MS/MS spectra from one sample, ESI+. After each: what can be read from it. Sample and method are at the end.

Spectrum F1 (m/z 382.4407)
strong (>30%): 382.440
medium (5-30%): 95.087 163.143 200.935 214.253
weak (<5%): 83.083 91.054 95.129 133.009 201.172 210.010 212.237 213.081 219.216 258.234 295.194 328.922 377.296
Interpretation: [M]+ of C26H56N; probably Didodecyl-dimethylammonium, CCCCCCCCCCCC[N+](C)(C)CCCCCCCCCCCC or a near isomer. Eluted at 496 s.

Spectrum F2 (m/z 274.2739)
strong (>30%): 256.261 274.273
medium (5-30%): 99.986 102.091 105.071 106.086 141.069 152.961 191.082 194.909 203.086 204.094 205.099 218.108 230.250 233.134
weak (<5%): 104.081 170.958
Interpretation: Ion formula probably C16H36NO2+. Eluted at 318 s.

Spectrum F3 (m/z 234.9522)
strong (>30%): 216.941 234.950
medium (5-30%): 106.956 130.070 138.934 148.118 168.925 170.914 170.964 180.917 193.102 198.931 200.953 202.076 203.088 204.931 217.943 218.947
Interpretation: Likely inorganic or metal-containing ion. Eluted at 100 s.

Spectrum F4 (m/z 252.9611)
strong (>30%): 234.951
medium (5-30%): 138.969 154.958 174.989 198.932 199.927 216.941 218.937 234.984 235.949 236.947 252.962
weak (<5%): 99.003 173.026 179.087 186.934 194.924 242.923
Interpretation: Likely inorganic or metal-containing ion. Eluted at 155 s.

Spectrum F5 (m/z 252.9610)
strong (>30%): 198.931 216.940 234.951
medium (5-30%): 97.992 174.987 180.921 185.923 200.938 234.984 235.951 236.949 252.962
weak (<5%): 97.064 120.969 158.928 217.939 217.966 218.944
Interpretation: Likely inorganic or metal-containing ion. Eluted at 44 s.

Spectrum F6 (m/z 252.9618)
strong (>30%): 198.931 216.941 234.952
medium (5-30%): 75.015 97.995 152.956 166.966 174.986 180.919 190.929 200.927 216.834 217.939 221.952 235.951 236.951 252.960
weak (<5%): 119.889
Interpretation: Likely inorganic or metal-containing ion. Eluted at 118 s.

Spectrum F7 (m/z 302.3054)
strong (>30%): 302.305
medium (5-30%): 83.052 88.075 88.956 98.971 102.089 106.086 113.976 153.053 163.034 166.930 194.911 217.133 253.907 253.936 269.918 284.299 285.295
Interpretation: Composition C18H40NO2+; not identified further. Eluted at 355 s.

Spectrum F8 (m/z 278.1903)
strong (>30%): 91.053 105.070 [C8H9+] 117.069 [C9H9+] 155.085 [C12H11+] 179.083 191.087 192.090 203.085 204.092 [C16H12+•] 205.102 [C16H13+ (C4H11N lost)] 218.109 [C17H14+•] 233.133 [C18H17+ (C2H7N lost)]
medium (5-30%): 115.053 141.072 178.078 [C14H10+•] 193.100 234.134 278.189 [C20H24N+ (precursor)]
Interpretation: Composition C20H24N+; not identified further. A better scan would help confirm this. Eluted at 259 s.

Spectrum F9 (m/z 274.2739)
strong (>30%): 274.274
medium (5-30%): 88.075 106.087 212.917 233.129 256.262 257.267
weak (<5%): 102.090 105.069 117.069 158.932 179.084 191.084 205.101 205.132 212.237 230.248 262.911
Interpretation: Ion formula probably C16H36NO2+. Eluted at 315 s.

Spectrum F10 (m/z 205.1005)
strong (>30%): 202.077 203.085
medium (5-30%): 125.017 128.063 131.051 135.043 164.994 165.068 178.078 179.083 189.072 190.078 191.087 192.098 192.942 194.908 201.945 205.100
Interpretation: Ion formula probably C16H13+. A better scan would help confirm this. Eluted at 275 s.

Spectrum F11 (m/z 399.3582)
strong (>30%): 296.294 [C19H38NO+]
medium (5-30%): 145.098 [C6H13N2O2+] 223.929 254.820 281.950 292.899 293.175 297.299 297.898 311.196 314.190 321.335 321.868 334.865 347.204 379.089 379.308 391.351
Interpretation: Likely formula C23H46N2O3 ([M+H]+, ion C23H47N2O3+). Likely class: Carboxylic acids and derivatives. Eluted at 388 s.
Chance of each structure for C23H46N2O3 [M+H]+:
- pendecamaine, CCCCCCCCCCCCCCCC(=O)NCCC[N+](C)(C)CC(=O)[O-] (0.46)
- other (0.54)

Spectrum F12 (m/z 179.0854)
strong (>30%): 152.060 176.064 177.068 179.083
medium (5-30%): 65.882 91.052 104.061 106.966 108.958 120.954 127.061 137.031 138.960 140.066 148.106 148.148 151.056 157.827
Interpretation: Ion formula probably C14H11+. Eluted at 272 s.

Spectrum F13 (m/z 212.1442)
strong (>30%): 120.080 [C8H10N+ (C7H8 lost)] 212.146
medium (5-30%): 78.046 85.947 88.949 92.048 [C6H6N+] 93.057 [C6H7N+•] 109.016 118.061 121.085 128.065 131.057 135.106 144.082 145.074 169.087 170.095 202.949
Interpretation: Likely formula C15H17N ([M+H]+, ion C15H18N+). Eluted at 424 s.
Chance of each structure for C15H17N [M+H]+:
- N-phenyl-4-propan-2-ylaniline, CC(C)c1ccc(Nc2ccccc2)cc1 (0.21)
- 2-(4-phenylbutyl)pyridine, c1ccc(CCCCc2ccccn2)cc1 (0.17)
- other (0.62)

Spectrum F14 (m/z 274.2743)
strong (>30%): 274.273 [C16H36NO2+ (precursor)]
medium (5-30%): 88.076 [C4H10NO+] 106.085 [C4H12NO2+] 256.264 [C16H34NO+ (H2O lost)]
weak (<5%): 91.053 99.984 102.091 [C5H12NO+] 105.070 106.062 152.943 155.087 178.080 191.089 212.236 [C14H30N+ (C2H6O2 lost)] 230.247 [C14H32NO+ (C2H4O lost)] 233.133 257.266 258.272
Interpretation: Likely formula C16H35NO2 ([M+H]+, ion C16H36NO2+). Eluted at 316 s.
Chance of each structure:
- Lauryldiethanolamine, CCCCCCCCCCCCN(CCO)CCO as [M+H]+ (0.30)
- Palmitic acid, CCCCCCCCCCCCCCCC(=O)O as [M+NH4]+ (0.21)
- other (0.49)

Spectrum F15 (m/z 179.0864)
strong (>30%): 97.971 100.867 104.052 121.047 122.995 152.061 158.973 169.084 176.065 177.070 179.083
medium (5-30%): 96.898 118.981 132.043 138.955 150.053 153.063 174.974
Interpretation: Ion formula probably C14H11+. A better scan would help confirm this. Eluted at 281 s.

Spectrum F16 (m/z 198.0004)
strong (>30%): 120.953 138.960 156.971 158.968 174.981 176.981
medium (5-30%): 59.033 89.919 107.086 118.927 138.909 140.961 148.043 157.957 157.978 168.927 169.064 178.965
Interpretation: Likely inorganic or metal-containing ion. Eluted at 104 s.

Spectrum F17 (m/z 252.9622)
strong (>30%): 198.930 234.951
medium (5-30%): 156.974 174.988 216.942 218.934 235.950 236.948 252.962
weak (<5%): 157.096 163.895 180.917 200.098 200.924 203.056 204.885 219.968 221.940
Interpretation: Likely inorganic or metal-containing ion. Eluted at 73 s.

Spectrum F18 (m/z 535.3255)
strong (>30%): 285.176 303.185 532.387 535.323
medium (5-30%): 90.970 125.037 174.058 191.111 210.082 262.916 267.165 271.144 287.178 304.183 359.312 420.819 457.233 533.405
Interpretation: Unassigned. Eluted at 463 s.

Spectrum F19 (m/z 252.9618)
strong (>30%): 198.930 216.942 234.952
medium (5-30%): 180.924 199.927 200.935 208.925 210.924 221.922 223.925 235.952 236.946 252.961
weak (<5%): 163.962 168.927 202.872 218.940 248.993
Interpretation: Likely inorganic or metal-containing ion. Eluted at 137 s.

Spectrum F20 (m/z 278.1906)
strong (>30%): 91.053 [C7H7+] 105.069 117.069 [C9H9+] 155.085 [C12H11+] 178.079 191.087 193.100 [C15H13+ (C5H11N lost)] 203.086 204.093 [C16H12+•] 205.101 [C16H13+ (C4H11N lost)] 218.109 [C17H14+•] 233.131 [C18H17+ (C2H7N lost)] 278.190 [C20H24N+ (precursor)]
medium (5-30%): 179.084 [C14H11+ (C6H13N lost)] 192.091 217.102 219.113 234.135
Interpretation: Composition C20H24N+; not identified further. Likely class: Dibenzocycloheptenes. Eluted at 263 s.

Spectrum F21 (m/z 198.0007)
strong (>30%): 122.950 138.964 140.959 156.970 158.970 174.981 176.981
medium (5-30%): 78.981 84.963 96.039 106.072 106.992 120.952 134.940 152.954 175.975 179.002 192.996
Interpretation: Likely inorganic or metal-containing ion. Eluted at 108 s.

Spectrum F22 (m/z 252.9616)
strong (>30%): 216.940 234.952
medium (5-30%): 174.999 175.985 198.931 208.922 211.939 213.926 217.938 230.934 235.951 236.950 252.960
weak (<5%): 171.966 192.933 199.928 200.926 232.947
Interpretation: Likely inorganic or metal-containing ion. Eluted at 105 s.

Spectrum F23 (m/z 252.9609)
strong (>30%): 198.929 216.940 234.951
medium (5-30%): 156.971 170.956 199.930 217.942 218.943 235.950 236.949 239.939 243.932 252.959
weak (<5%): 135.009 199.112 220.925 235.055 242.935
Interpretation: Likely inorganic or metal-containing ion. Eluted at 39 s.

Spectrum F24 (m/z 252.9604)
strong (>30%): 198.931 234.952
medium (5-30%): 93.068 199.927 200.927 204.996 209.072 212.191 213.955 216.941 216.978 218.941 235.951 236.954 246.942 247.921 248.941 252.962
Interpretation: Likely inorganic or metal-containing ion. Eluted at 168 s.

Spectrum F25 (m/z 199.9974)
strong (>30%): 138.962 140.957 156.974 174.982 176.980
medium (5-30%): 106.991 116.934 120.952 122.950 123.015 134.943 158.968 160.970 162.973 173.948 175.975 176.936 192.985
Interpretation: Likely inorganic or metal-containing ion. Eluted at 90 s.

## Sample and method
Mass spectrometer: maXis
Sample: method: C18 reverse phase, positive ESI LC-MS/MS; run type: blank
Keywords: Metabolomics
Accession: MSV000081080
